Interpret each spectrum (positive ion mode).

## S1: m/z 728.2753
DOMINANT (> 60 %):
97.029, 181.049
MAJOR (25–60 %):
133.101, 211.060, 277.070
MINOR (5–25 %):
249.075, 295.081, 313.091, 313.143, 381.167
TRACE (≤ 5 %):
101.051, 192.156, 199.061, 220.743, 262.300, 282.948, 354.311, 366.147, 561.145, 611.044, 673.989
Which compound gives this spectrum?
Best ion formula, uncertain: C33H46NO17+. RT = 6.2 min.
Fragment ions: 561.145 C23H29O16+ (C10H17NO lost) | 366.147 C25H20NO2+ | 313.143 C19H21O4+ | 313.091 C14H17O8+ | 295.081 C14H15O7+ | 277.070 C14H13O6+ | 249.075 C13H13O5+ | 211.060 C10H11O5+ | 199.061 C9H11O5+ | 181.049 C9H9O4+ | 133.101 C10H13+ | 97.029 C5H5O2+

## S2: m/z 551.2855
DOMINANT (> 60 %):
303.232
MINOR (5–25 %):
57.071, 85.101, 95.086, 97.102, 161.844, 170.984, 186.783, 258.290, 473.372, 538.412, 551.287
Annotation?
Best ion formula, uncertain: C29H43O10+. RT = 6.4 min.
Fragment ions: 551.287 C29H43O10+ precursor | 303.232 C20H31O2+ | 97.102 C7H13+ | 95.086 C7H11+ | 85.101 C6H13+ | 57.071 C4H9+

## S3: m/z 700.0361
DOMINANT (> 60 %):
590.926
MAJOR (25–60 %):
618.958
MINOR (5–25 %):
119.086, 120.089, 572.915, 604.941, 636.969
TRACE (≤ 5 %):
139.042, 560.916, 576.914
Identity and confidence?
Low-mass fragments fit 119.086 C9H11+. RT = 7.7 min

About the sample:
Source: Satureja montana
Instrument: Orbitrap Fusion
Study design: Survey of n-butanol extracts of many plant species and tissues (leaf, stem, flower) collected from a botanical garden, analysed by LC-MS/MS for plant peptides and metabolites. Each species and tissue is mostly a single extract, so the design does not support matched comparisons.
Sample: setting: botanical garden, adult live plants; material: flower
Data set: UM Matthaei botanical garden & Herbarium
